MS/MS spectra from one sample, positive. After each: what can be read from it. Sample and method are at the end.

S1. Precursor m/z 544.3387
[544.3375, 999] "C26H52NNaO7P+ (precursor)"
[485.2647, 460] "C23H43NaO7P+ (C3H9N lost)"
[104.1066, 304] "C5H14NO+"
[541.8314, 241]
[541.3345, 170]
[542.3271, 117]
[184.0742, 99]
[507.4997, 97]
[339.2904, 86] "C21H39O3+"
[180.9590, 78]
[146.9842, 72] "C4H4O4P+"
[486.2653, 69]
[498.5039, 55]
[504.3491, 49] "C26H51NO6P+ (HNaO lost)"
[341.3111, 39]
[312.0223, 38]
[466.1027, 38]
[524.9970, 38]
Identity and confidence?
Probably LPC 18:1, C26H52NO7P, as [M+Na]+. Retention 4.4 min.

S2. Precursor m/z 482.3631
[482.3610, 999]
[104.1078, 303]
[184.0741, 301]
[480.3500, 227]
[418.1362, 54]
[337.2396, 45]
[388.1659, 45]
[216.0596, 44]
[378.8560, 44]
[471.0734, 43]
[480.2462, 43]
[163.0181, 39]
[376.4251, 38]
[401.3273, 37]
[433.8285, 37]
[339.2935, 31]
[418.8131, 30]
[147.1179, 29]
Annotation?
Unknown. Retention 4.4 min.

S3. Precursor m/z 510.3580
[184.0750, 999]
[510.3545, 417] "C25H53NO7P+ (precursor)"
[86.0961, 64] "C5H12N+"
[461.2413, 54]
[327.2896, 48] "C20H39O3+ (C5H14NO4P lost)"
[205.1371, 46]
[313.2817, 46]
[384.8757, 46]
[428.3192, 46]
[508.0612, 46]
[493.3418, 43]
[178.0284, 42]
[319.8356, 42]
[451.1530, 42]
[451.7976, 41]
[198.0885, 39]
[199.1268, 39]
[413.1901, 39]
Which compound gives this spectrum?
Tentative composition C25H53NO7P+. Likely class: Glycerophospholipids. Retention 4.5 min.

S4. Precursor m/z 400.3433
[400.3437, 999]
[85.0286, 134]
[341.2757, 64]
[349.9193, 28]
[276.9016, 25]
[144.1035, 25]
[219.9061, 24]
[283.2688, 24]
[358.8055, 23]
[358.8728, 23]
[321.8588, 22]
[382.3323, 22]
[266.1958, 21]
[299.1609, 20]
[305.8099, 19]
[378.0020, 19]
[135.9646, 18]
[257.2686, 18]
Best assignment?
The ion is C23H46NO4+. Retention 4.6 min.

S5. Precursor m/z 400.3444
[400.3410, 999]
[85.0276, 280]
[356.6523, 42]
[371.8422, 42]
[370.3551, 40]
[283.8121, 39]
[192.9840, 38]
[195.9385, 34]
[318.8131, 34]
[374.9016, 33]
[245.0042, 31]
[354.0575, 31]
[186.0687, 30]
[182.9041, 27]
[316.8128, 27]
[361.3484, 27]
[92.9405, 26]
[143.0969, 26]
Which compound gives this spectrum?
The ion is C23H46NO4+. This scan alone may not settle the call. Retention 4.6 min.

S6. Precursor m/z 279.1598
[149.0233, 999] "C8H5O3+ (C8H18O lost)"
[192.9090, 181]
[223.1010, 126]
[210.9238, 82]
[156.8936, 68]
[225.9070, 63]
[164.9456, 58]
[167.0352, 55] "C8H7O4+ (C8H16 lost)"
[207.0605, 53]
[208.8747, 53]
[215.9280, 53]
[251.9474, 53]
[100.0246, 50]
[275.1456, 45]
[121.0236, 42]
[238.9474, 42]
[166.9869, 39]
[158.0844, 37]
Best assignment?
Likely formula C16H22O4 ([M+H]+, ion C16H23O4+). Likely class: Benzene and substituted derivatives. Retention 4.7 min.

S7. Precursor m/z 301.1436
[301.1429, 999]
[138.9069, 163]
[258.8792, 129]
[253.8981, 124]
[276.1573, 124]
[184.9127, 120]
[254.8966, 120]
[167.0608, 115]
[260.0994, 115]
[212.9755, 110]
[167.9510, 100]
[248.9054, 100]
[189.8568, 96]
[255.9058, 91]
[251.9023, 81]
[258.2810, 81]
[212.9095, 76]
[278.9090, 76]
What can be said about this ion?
Tentative composition C16H22NaO4+. This scan alone may not settle the call. Some main peaks are unassigned, so the spectrum may be mixed. Retention 4.8 min.

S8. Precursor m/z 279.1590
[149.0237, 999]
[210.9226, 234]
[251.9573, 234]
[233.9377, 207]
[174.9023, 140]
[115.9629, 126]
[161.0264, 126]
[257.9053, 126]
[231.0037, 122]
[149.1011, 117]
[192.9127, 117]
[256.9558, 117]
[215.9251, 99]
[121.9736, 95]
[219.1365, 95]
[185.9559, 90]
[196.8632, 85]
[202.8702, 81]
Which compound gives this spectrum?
Likely formula C16H22O4 ([M+H]+, ion C16H23O4+). Some main peaks are unassigned, so the spectrum may be mixed. Retention 4.8 min.

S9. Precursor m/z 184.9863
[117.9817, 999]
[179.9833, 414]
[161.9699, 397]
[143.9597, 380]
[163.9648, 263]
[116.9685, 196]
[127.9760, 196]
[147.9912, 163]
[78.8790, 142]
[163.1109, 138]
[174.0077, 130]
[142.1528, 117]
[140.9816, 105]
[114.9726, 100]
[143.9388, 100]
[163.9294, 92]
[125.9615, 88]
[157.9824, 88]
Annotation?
Likely inorganic or metal-containing ion. Retention 4.8 min.

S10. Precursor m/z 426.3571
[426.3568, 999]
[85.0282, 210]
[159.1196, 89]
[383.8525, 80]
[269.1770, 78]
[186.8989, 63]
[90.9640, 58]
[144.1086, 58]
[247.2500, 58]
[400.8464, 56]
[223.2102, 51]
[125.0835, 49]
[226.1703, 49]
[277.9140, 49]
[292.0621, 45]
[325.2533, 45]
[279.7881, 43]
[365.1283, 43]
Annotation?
Tentative composition C25H48NO4+. This scan alone may not settle the call. Retention 4.8 min.

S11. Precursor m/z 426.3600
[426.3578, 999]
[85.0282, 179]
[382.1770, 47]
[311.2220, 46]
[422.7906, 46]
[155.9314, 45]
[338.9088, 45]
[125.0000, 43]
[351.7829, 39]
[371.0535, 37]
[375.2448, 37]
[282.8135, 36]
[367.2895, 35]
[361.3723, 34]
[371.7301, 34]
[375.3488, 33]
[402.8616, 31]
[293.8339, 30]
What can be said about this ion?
Tentative composition C25H48NO4+. This scan alone may not settle the call. Retention 4.8 min.

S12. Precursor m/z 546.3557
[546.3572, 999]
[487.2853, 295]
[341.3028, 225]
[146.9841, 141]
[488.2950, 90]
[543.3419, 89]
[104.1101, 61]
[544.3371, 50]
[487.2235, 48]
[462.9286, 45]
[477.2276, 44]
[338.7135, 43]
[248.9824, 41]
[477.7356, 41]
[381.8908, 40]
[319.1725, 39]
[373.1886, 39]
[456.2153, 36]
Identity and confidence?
The ion is C26H54NNaO7P+. This ion alone may not settle the call. Retention 4.9 min.

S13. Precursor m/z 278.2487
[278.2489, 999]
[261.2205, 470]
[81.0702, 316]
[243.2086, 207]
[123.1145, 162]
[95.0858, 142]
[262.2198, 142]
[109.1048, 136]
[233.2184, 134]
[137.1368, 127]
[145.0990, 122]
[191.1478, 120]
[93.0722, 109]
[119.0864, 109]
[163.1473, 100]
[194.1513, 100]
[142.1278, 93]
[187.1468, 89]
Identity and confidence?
The ion is C18H32NO+. Retention 4.9 min.

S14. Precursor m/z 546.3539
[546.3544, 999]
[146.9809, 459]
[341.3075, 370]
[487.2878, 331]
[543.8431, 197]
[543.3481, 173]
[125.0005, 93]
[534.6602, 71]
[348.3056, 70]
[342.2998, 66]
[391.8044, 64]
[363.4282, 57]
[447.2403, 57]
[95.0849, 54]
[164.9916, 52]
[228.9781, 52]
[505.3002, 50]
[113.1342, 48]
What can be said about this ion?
Tentatively the lipid LPC 18:0 or its isomer PC O-18:0 (C26H54NO7P, [M+Na]+). Retention 4.9 min.

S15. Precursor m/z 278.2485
[278.2486, 999] "C18H32NO+ (precursor)"
[261.2206, 559] "C18H29O+ (NH3 lost)"
[81.0702, 190] "C6H9+ (C12H23NO lost)"
[123.1182, 189] "C9H15+ (C9H17NO lost)"
[95.0887, 172]
[121.1003, 153] "C9H13+ (C9H19NO lost)"
[137.1335, 139] "C10H17+ (C8H15NO lost)"
[163.1465, 111]
[243.2104, 107] "C18H27+ (H2O + NH3 lost)"
[244.2127, 83]
[262.2262, 78]
[107.0875, 75]
[139.1109, 75] "C9H15O+ (C9H17N lost)"
[149.1342, 75]
[170.1566, 75]
[177.1645, 75] "C13H21+ (C5H11NO lost)"
[100.0788, 62]
[140.1098, 61]
Identity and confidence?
Tentatively the lipid FA 18:3 amide (C18H31NO, [M+H]+). Retention 5.0 min.

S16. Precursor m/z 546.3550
[546.3539, 999] "C26H54NNaO7P+ (precursor)"
[487.2817, 760] "C23H45NaO7P+ (C3H9N lost)"
[543.3444, 441]
[543.8504, 405]
[104.1076, 381] "C5H14NO+"
[146.9825, 162] "C2H5NaO4P+"
[544.3461, 134]
[488.2792, 83] "C22H44NNaO7P+ (C4H10 lost)"
[86.0955, 81] "C5H12N+"
[513.8100, 79]
[342.3074, 76]
[184.0782, 74]
[341.3030, 71] "C21H41O3+"
[506.3606, 58]
[240.1022, 40]
[495.2354, 37]
[254.9993, 33]
[529.3732, 33]
Identity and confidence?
Probably LPC 18:0, C26H54NO7P, as [M+Na]+. Retention 5.1 min.

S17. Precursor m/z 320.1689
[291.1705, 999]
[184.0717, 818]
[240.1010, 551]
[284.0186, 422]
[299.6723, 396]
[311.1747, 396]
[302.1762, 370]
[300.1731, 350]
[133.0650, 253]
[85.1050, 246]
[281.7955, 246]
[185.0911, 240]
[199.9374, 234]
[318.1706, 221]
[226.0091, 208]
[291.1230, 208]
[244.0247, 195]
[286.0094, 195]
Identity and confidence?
Unknown. Retention 5.1 min.

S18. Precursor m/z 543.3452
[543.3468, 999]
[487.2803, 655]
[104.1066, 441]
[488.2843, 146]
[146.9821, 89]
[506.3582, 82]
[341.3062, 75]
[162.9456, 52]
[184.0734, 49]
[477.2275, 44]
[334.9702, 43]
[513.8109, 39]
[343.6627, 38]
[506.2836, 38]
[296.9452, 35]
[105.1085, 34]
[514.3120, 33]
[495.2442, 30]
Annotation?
Neutral losses: C4H8 to 487.2803. Retention 5.1 min.

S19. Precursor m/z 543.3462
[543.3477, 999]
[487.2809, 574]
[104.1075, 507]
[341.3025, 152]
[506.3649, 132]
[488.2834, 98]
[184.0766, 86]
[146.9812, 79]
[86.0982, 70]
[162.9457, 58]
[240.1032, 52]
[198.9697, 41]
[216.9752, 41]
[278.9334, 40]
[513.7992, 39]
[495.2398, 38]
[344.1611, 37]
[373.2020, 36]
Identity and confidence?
Neutral losses: C4H8 to 487.2809. Retention 5.1 min.

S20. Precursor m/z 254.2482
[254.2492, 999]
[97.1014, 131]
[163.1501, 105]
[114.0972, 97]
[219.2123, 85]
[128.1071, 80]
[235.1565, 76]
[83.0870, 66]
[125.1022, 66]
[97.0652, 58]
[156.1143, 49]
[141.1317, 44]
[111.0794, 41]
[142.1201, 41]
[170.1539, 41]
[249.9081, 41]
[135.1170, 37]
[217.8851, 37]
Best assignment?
Likely formula C16H31NO ([M+H]+, ion C16H32NO+). Retention 5.2 min.

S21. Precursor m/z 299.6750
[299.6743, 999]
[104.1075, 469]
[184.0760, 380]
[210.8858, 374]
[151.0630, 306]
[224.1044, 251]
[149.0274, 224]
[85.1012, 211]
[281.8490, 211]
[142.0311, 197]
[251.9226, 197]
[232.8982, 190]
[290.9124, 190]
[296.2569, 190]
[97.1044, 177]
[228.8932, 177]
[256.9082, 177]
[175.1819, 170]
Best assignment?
Unknown. Retention 5.2 min.

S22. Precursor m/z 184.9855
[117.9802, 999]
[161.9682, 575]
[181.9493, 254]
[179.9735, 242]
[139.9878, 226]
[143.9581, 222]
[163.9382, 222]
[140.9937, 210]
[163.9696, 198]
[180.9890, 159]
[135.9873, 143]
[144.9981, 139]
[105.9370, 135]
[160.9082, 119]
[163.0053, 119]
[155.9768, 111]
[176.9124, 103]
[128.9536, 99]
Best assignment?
Likely inorganic or metal-containing ion. This scan alone may not settle the call. Retention 5.2 min.

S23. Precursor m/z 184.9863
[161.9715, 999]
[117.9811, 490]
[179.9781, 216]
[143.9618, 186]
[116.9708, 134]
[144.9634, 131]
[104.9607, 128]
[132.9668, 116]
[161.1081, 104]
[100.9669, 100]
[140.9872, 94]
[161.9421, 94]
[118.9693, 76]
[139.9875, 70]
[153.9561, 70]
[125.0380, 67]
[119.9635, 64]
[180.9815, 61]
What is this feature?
Likely inorganic or metal-containing ion. Retention 5.2 min.

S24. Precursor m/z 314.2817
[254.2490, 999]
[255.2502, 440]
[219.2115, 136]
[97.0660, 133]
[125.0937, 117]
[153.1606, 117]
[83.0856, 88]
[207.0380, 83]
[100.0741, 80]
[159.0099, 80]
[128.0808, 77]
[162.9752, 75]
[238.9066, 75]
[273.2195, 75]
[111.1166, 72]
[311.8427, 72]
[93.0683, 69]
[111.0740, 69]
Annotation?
Unassigned. Retention 5.2 min.

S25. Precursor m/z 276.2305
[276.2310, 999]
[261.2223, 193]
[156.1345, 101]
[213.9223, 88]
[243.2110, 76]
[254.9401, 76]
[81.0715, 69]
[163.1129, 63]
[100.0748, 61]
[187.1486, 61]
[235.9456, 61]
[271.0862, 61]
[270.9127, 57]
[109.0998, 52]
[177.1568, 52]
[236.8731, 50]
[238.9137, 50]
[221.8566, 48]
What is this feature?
The ion is C16H31NNaO+. This ion alone may not settle the call. Retention 5.3 min.

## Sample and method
Mass spectrometer: maXis
Preparation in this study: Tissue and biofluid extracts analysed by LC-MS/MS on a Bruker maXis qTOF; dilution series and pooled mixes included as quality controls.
Run type: pooled QC
Title: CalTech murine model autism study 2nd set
